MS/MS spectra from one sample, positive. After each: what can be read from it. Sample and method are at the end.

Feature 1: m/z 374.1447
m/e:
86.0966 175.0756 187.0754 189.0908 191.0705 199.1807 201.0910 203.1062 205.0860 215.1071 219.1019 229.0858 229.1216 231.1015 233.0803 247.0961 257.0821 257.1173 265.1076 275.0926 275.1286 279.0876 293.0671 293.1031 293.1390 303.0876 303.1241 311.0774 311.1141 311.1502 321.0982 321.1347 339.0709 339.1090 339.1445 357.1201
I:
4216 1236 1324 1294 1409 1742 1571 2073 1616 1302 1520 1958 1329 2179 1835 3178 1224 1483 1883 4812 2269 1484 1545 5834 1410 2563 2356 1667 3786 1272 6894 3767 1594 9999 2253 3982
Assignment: Ion formula C16H24NO9+; adduct and structure open. tR 2.8 min.

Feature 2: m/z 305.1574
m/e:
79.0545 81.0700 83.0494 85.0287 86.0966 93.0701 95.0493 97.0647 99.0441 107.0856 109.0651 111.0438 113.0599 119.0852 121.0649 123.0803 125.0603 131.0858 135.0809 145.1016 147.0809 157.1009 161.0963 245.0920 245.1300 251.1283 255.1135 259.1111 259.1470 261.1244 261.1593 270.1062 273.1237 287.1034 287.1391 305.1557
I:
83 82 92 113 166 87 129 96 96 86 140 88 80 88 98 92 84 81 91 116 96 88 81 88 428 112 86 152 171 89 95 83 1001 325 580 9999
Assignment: Fragments with one fitting formula: 157.1009 C12H13+, 145.1016 C11H13+, 135.0809 C9H11O+, 131.0858 C10H11+, 123.0803 C8H11O+, 121.0649 C8H9O+, 119.0852 C9H11+, 113.0599 C6H9O2+, 111.0438 C6H7O2+, 109.0651 C7H9O+, 107.0856 C8H11+, 99.0441 C5H7O2+, 97.0647 C6H9O+, 95.0493 C6H7O+, 93.0701 C7H9+, 86.0966 C5H12N+, 85.0287 C4H5O2+, 83.0494 C5H7O+, 81.0700 C6H9+, 79.0545 C6H7+. Possible markers: 86.0966 (leucine or isoleucine immonium). tR 3.0 min.

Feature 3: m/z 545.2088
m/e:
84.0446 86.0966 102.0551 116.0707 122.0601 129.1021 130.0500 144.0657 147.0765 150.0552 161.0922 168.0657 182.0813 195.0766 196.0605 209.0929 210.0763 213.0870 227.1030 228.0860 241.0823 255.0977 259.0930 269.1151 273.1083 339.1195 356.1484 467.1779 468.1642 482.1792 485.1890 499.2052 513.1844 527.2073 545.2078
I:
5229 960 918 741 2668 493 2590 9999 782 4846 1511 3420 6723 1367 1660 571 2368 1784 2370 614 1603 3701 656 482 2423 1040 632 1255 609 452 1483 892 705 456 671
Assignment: Ion formula probably C22H33N4O12+. tR 2.8 min.
Fragment ions: 84.0446: C4H6NO+; 86.0966: C5H12N+; 102.0551: C4H8NO2+; 116.0707: C5H10NO2+; 122.0601: C7H8NO+; 129.1021: C6H13N2O+; 130.0500: C5H8NO3+; 144.0657: C6H10NO3+; 147.0765: C5H11N2O3+; 150.0552: C8H8NO2+; 161.0922: C6H13N2O3+; 168.0657: C8H10NO3+; 182.0813: C9H12NO3+; 195.0766: C9H11N2O3+; 196.0605: C9H10NO4+; 209.0929: C10H13N2O3+; 210.0763: C10H12NO4+; 213.0870: C9H13N2O4+; 227.1030: C10H15N2O4+; 228.0860: C10H14NO5+; 241.0823: C10H13N2O5+; 255.0977: C11H15N2O5+; 259.0930: C10H15N2O6+; 273.1083: C11H17N2O6+; 339.1195: C15H19N2O7+; 356.1484: C20H22NO5+; 467.1779: C20H27N4O9+ (C2H6O3 lost); 485.1890: C20H29N4O10+ (C2H4O2 lost); 499.2052: C21H31N4O10+ (CH2O2 lost); 513.1844: C21H29N4O11+ (CH4O lost); 545.2078: precursor

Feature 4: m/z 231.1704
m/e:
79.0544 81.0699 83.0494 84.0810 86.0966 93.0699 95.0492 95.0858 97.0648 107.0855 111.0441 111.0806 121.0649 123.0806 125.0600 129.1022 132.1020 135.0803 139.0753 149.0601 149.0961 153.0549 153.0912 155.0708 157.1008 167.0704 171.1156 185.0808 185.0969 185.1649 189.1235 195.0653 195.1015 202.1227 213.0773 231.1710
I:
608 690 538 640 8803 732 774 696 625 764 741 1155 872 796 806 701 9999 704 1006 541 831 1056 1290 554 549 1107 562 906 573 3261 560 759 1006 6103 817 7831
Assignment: Likely formula C11H22N2O3 ([M+H]+, ion C11H23N2O3+). A better scan would help confirm this. tR 2.7 min.
Fragment ions: 79.0544: C6H7+; 81.0699: C6H9+; 83.0494: C5H7O+; 84.0810: C5H10N+; 86.0966: C5H12N+; 93.0699: C7H9+; 95.0492: C6H7O+; 95.0858: C7H11+; 97.0648: C6H9O+; 107.0855: C8H11+; 111.0441: C6H7O2+; 111.0806: C7H11O+; 121.0649: C8H9O+; 123.0806: C8H11O+; 125.0600: C7H9O2+; 129.1022: C6H13N2O+; 132.1020: C6H14NO2+ (C5H9NO lost); 135.0803: C9H11O+ (C2H12N2O2 lost); 139.0753: C8H11O2+ (C3H12N2O lost); 149.0961: C10H13O+ (CH10N2O2 lost); 153.0912: C9H13O2+ (C2H10N2O lost); 185.1649: C10H21N2O+ (CH2O2 lost); 189.1235: C8H17N2O3+ (C3H6 lost); 231.1710: precursor

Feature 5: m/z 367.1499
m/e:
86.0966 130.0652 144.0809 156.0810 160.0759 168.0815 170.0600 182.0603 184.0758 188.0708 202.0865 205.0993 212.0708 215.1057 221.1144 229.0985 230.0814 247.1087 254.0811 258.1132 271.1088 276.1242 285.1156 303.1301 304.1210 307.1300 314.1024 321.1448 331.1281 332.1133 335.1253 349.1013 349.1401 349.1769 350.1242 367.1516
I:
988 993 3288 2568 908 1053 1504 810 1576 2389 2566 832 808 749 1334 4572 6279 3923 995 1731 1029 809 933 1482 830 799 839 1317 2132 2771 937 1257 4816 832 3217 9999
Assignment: Tentatively Tryptophan 2-C-mannoside, NC(Cc1c(C2OC(CO)C(O)C(O)C2O)[nH]c2ccccc12)C(=O)O (C17H22N2O7, [M+H]+). tR 2.9 min.
Structure candidates for C17H22N2O7 [M+H]+, most likely first: Tryptophan 2-C-mannoside, NC(Cc1c(C2OC(CO)C(O)C(O)C2O)[nH]c2ccccc12)C(=O)O (57%); O=C(O)C1Cc2c([nH]c3ccccc23)C(C(O)C(O)C(O)C(O)CO)N1 (10%); 1-beta-D-Glucopyranosyl-L-tryptophan, NC(Cc1cn(C2OC(CO)C(O)C(O)C2O)c2ccccc12)C(=O)O (6%); something else (27%)
Fragment ions: 86.0966: C5H12N+; 130.0652: C9H8N+; 144.0809: C10H10N+; 156.0810: C11H10N+; 160.0759: C10H10NO+; 168.0815: C12H10N+; 170.0600: C11H8NO+; 182.0603: C12H8NO+; 184.0758: C12H10NO+; 188.0708: C11H10NO2+; 202.0865: C12H12NO2+; 230.0814: C13H12NO3+; 247.1087: C13H15N2O3+; 254.0811: C15H12NO3+; 258.1132: C15H16NO3+; 271.1088: C15H15N2O3+ (C2H8O4 lost); 307.1300: C15H19N2O5+ (C2H4O2 lost); 314.1024: C17H16NO5+ (2 H2O + NH3 lost); 321.1448: C16H21N2O5+ (CH2O2 lost); 331.1281: C17H19N2O5+ (2 H2O lost); 332.1133: C17H18NO6+ (H2O + NH3 lost); 349.1401: C17H21N2O6+ (H2O lost); 350.1242: C17H20NO7+ (NH3 lost); 367.1516: precursor

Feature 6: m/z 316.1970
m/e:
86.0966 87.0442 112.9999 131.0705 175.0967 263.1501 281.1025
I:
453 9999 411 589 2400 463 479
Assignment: Ion formula probably C12H30NO8+. tR 2.6 min.
Fragment ions: 87.0442: C4H7O2+; 131.0705: C6H11O3+

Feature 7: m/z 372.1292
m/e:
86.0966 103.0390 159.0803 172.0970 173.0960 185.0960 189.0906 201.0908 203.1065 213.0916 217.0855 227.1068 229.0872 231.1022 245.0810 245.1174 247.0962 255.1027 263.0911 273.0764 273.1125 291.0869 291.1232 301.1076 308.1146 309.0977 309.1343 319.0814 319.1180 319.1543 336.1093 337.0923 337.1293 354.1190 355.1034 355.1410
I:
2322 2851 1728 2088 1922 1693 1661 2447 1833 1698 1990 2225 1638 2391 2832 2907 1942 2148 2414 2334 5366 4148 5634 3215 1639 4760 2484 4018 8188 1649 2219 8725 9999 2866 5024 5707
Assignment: Ion formula C16H22NO9+; adduct and structure open. tR 2.9 min.
Fragment ions: 103.0390: C4H7O3+; 159.0803: C11H11O+; 172.0970: C8H14NO3+; 173.0960: C12H13O+; 185.0960: C13H13O+; 189.0906: C12H13O2+; 201.0908: C13H13O2+; 203.1065: C13H15O2+; 213.0916: C14H13O2+; 217.0855: C13H13O3+; 227.1068: C15H15O2+; 231.1022: C14H15O3+; 245.0810: C14H13O4+; 245.1174: C15H17O3+; 247.0962: C14H15O4+; 263.0911: C14H15O5+; 273.0764: C15H13O5+ (CH9NO4 lost); 291.0869: C15H15O6+ (CH7NO3 lost); 309.0977: C15H17O7+ (CH5NO2 lost); 319.0814: C16H15O7+ (2 H2O + NH3 lost); 337.0923: C16H17O8+ (H2O + NH3 lost); 354.1190: C16H20NO8+ (H2O lost); 355.1034: C16H19O9+ (NH3 lost)

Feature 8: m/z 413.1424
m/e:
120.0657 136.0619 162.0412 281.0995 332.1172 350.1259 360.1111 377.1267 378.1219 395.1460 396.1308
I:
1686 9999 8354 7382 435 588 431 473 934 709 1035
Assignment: Likely N6-Threonylcarbamoyladenosine, CC(O)C(NC(=O)Nc1ncnc2c1ncn2C1OC(CO)C(O)C1O)C(=O)O (C15H20N6O8, [M+H]+). Likely class: Purine nucleosides. tR 3.0 min.
Structure candidates for C15H20N6O8 [M+H]+, most likely first: N6-Threonylcarbamoyladenosine, CC(O)C(NC(=O)Nc1ncnc2c1ncn2C1OC(CO)C(O)C1O)C(=O)O (73%); something else (27%)
Fragment ions: 120.0657: C4H10NO3+ from *NC(C(=O)O)C(C)O; 136.0619: C5H6N5+ protonated adenine; 162.0412: C6H4N5O+; 281.0995: C10H13N6O4+ from *n1cnc2c(NC(=O)NC(C(=O)O)C(C)O)ncnc21

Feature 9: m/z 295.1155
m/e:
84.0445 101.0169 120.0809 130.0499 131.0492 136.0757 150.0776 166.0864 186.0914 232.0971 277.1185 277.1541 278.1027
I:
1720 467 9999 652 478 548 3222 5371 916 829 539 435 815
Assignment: Likely formula C11H14N6O4 ([M+H]+, ion C11H15N6O4+). A better scan would help confirm this. tR 3.1 min.
Structure candidates for C11H14N6O4 [M+H]+, most likely first: COC(=O)C(NC(=O)Nc1ncnc2nc[nH]c12)C(C)O (in silico) (15%); something else (85%)
Fragment ions: 84.0445: C4H6NO+; 120.0809: C8H10N+; 130.0499: C5H8NO3+; 136.0757: C8H10NO+; 150.0776: C6H8N5+

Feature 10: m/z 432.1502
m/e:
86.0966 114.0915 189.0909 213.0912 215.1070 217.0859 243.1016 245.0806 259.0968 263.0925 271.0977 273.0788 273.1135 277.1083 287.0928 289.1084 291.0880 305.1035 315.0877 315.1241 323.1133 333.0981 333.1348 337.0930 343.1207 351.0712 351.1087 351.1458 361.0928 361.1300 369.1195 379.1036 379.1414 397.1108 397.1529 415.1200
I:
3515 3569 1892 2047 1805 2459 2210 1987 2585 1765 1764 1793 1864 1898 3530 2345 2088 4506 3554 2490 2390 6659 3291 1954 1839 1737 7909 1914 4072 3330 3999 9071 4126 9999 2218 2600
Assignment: Ion formula C18H26NO11+; adduct and structure open. tR 2.7 min.

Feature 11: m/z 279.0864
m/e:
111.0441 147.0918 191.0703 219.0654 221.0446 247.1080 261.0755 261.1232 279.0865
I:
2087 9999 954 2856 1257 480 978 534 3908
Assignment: Ion formula probably C14H15O6+. tR 3.1 min.

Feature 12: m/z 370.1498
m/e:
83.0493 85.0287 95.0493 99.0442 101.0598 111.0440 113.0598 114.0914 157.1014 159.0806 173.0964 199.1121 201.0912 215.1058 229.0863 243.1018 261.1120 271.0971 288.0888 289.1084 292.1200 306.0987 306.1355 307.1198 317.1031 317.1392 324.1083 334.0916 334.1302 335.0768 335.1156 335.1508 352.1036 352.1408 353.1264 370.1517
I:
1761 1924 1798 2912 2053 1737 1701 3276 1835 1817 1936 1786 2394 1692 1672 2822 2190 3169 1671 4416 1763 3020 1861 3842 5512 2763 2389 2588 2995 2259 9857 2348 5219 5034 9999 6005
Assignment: Ion formula C17H24NO8+; adduct and structure open. tR 2.8 min.

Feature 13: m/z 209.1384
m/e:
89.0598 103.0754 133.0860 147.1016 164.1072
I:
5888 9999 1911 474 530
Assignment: Likely COCCOCCOCCOCCO (C9H20O5, [M+H]+). tR 2.9 min.
Structure candidates for C9H20O5 [M+H]+, most likely first: COCCOCCOCCOCCO (81%); something else (19%)
Fragment ions: 89.0598: C4H9O2+; 103.0754: C5H11O2+ from *CCOCCOC; 133.0860: C6H13O3+ (C3H8O2 lost); 147.1016: C7H15O3+ from *CCOCCOCCOC

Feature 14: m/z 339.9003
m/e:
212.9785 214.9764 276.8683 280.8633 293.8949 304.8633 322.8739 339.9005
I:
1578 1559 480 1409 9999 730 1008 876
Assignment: Reads as inorganic or metal-containing ion. tR 3.0 min.

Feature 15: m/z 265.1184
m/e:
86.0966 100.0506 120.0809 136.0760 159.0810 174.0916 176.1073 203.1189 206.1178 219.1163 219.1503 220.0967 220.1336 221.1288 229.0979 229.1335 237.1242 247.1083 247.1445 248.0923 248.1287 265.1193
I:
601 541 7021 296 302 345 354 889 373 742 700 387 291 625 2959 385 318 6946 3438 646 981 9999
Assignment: Ion formula C13H17N2O4+; adduct and structure open. A better scan would help confirm this. tR 2.8 min.
Fragment ions: 86.0966: C5H12N+; 120.0809: C8H10N+; 136.0760: C8H10NO+; 159.0810: C11H11O+; 174.0916: C11H12NO+ (C2H5NO3 lost); 176.1073: C11H14NO+ (C2H3NO3 lost); 203.1189: C12H15N2O+ (CH2O3 lost); 206.1178: C12H16NO2+ (CHNO2 lost); 220.0967: C12H14NO3+ (CH3NO lost); 221.1288: C12H17N2O2+ (CO2 lost); 229.0979: C13H13N2O2+ (2 H2O lost); 237.1242: C12H17N2O3+ (CO lost); 247.1083: C13H15N2O3+ (H2O lost); 248.0923: C13H14NO4+ (NH3 lost); 265.1193: precursor

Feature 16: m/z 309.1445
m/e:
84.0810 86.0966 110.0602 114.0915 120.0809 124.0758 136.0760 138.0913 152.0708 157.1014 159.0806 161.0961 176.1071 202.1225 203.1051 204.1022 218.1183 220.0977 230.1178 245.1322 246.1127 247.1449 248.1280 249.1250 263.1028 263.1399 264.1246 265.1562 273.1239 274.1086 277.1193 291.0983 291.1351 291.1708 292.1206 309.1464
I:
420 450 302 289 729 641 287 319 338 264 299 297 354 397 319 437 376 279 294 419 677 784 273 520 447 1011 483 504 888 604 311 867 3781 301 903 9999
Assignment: Likely formula C15H20N2O5 ([M+H]+, ion C15H21N2O5+). tR 2.7 min.

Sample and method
Source given for the study: environmental samples
Instrument: Q Exactive
Study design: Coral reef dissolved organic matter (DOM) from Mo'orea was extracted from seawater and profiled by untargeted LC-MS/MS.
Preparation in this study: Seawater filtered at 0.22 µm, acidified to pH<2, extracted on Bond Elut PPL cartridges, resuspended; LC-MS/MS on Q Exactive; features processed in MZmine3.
Setting: coral reef, Mo'orea
Method: Q Exactive LC-MS/MS, PPL extract
Material: seawater DOM (PPL extract)
Data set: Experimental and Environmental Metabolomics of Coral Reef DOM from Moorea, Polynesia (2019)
